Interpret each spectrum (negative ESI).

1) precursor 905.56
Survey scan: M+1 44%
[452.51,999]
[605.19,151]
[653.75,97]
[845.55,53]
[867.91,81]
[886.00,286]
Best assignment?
A weak lead: LPE 16:0, C21H44NO7P, [2M-H]-. This ion alone may not settle the call. RT 5140 s. Energy setting: 35.

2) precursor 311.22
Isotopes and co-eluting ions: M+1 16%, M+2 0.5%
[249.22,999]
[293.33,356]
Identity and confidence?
Best ion formula, uncertain: C18H31O4-. RT 5145 s. Energy setting: 35.

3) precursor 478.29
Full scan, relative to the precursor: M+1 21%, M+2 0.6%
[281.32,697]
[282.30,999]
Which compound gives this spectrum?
Best ion formula, uncertain: C23H45NO7P-. A better scan would help confirm this. RT 5166 s. Energy setting: 35.

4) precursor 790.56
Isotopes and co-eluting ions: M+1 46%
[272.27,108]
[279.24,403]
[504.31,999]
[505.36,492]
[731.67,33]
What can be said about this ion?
Best ion formula, uncertain: C42H81NO10P-. RT 5191 s. Energy setting: 35.

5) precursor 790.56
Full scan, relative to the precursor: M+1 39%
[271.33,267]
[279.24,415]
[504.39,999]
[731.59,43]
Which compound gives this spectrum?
Best ion formula, uncertain: C42H81NO10P-. A better scan would help confirm this. RT 5201 s. Energy setting: 35.

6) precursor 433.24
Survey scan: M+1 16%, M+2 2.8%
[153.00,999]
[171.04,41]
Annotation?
Best ion formula, uncertain: C21H38O7P-. RT 5207 s. Energy setting: 35.

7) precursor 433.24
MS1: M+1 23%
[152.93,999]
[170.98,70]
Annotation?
Best ion formula, uncertain: C21H38O7P-. A better scan would help confirm this. RT 5237 s. Energy setting: 35.

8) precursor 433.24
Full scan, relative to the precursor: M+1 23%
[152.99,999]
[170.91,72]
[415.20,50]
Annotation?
Best ion formula, uncertain: C21H38O7P-. RT 5239 s. Energy setting: 35.

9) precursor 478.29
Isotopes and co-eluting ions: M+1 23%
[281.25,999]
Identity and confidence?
A weak lead: LPE 18:1, C23H46NO7P, [M-H]-. RT 5263 s. Energy setting: 35.

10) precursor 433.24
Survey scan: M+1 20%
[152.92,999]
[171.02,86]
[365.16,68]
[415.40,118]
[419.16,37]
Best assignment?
Best ion formula, uncertain: C21H38O7P-. A better scan would help confirm this. RT 5263 s. Energy setting: 35.

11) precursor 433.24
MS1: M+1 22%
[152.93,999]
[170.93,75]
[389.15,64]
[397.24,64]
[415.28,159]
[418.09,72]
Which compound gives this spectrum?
Best ion formula, uncertain: C21H38O7P-. A better scan would help confirm this. RT 5267 s. Energy setting: 35.

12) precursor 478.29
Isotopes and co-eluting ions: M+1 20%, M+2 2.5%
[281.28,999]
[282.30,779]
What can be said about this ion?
Best ion formula, uncertain: C23H45NO7P-. A better scan would help confirm this. RT 5272 s. Energy setting: 35.

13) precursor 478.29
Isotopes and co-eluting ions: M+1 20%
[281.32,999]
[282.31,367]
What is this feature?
A weak lead: LPE 18:1, C23H46NO7P, [M-H]-. A better scan would help confirm this. RT 5274 s. Energy setting: 35.

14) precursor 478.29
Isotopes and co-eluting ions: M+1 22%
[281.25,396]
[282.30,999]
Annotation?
Best ion formula, uncertain: C23H45NO7P-. RT 5283 s. Energy setting: 35.

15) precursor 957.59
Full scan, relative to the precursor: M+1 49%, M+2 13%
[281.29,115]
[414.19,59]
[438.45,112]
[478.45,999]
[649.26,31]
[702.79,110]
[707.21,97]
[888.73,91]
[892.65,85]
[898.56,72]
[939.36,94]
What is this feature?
A weak lead: LPE 18:1, C23H46NO7P, [2M-H]-. This ion alone may not settle the call. RT 5285 s. Energy setting: 35.

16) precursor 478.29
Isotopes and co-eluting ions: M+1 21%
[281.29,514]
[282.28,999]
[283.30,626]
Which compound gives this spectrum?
A weak lead: LPE 18:1, C23H46NO7P, [M-H]-. A better scan would help confirm this. RT 5288 s. Energy setting: 35.

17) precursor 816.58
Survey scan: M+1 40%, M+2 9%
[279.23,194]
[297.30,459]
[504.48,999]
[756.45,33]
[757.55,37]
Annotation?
Best ion formula, uncertain: C44H83NO10P-. RT 5347 s. Energy setting: 35.

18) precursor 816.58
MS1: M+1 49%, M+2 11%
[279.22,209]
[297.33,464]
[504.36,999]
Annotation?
Best ion formula, uncertain: C44H83NO10P-. RT 5349 s. Energy setting: 35.

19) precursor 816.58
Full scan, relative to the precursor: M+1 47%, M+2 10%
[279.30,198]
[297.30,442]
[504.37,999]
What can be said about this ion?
Best ion formula, uncertain: C44H83NO10P-. RT 5351 s. Energy setting: 35.

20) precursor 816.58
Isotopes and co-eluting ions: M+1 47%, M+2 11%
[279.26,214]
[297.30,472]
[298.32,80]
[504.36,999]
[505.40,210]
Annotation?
Best ion formula, uncertain: C44H83NO10P-. RT 5353 s. Energy setting: 35.

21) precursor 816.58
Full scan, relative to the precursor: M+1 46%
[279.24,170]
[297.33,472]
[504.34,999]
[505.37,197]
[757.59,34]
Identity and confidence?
A weak lead: PC 34:2, C42H80NO8P, [M+CH3COO]-. RT 5357 s. Energy setting: 35.

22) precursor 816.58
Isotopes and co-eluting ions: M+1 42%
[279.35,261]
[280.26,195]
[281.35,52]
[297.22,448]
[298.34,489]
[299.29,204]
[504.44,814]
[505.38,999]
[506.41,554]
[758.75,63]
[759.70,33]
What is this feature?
Best ion formula, uncertain: C44H83NO10P-. RT 5360 s. Energy setting: 35.

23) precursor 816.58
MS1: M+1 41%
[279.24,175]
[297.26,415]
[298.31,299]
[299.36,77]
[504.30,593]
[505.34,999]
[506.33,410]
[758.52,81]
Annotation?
Best ion formula, uncertain: C44H83NO10P-. RT 5363 s. Energy setting: 35.

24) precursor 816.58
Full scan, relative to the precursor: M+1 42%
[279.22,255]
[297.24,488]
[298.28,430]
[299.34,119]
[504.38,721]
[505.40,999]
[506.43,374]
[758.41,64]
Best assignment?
A weak lead: PC 34:2, C42H80NO8P, [M+CH3COO]-. RT 5365 s. Energy setting: 35.

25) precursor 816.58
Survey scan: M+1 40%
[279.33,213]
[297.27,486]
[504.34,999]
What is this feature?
Probably PC 34:2, C42H80NO8P, as [M+CH3COO]-. RT 5372 s. Energy setting: 35.

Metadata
Listed for the study as a whole: food metagenome, blank sample
MS platform: LTQ-FT (Thermo Fisher Scientific)
Run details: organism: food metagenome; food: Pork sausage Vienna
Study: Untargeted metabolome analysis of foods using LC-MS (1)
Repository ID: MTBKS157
